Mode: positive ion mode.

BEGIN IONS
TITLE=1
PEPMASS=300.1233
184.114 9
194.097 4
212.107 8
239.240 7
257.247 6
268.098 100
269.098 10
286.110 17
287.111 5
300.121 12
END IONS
Neutral losses: CH4O to 268.098. Ranked ion formulas (unconfirmed): C17H18NO4+ 0.44. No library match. Observed at 4.6 min.

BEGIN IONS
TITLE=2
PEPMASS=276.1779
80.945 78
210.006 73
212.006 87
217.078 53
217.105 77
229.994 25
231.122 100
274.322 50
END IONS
Neutral losses: C2H7N to 231.122, C3H9N to 217.105. No confident formula. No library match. Observed at 4.0 min.

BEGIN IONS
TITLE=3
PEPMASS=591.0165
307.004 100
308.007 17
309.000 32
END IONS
Ion formula C20H18Cl2N8NaO4S2+; adduct and structure open. Observed at 2.8 min.

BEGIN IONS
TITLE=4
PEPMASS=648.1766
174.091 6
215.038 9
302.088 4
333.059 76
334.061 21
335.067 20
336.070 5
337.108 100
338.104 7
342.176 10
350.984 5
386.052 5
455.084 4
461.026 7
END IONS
Ranked ion formulas (unconfirmed): C26H34NO18+ 0.23. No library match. Observed at 3.5 min.

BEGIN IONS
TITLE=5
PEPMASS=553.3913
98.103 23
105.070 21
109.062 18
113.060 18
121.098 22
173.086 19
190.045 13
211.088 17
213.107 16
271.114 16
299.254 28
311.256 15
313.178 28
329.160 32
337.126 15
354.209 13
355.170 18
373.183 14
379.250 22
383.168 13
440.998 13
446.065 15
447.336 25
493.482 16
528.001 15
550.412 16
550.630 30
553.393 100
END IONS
Best ion formula, uncertain: C30H58NaO5S+. This ion alone may not settle the call. Some main peaks are unassigned, so the spectrum may be mixed. Observed at 9.2 min.

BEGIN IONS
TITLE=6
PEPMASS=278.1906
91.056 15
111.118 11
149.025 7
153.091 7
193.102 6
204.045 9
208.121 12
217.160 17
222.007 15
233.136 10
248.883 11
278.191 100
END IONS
Best ion formula, uncertain: C20H24N+. The call may need more than this one scan. Observed at 6.6 min.

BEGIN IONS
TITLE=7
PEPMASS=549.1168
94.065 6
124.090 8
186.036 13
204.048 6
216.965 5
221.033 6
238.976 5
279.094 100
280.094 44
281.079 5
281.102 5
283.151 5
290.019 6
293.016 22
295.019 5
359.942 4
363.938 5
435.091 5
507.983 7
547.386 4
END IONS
By mass alone: 94.065 C6H8N+. Ranked ion formulas (unconfirmed): C24H25N2O11S+ 0.10. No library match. Observed at 2.5 min.

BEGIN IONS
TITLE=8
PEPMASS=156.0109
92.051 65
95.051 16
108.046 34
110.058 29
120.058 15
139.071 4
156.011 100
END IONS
Best ion formula, uncertain: C6H6NO2S+. This scan alone may not settle the call. Observed at 2.7 min.

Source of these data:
MS platform: maXis
Preparation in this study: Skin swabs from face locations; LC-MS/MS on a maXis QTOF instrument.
Run type: pooled QC
Project: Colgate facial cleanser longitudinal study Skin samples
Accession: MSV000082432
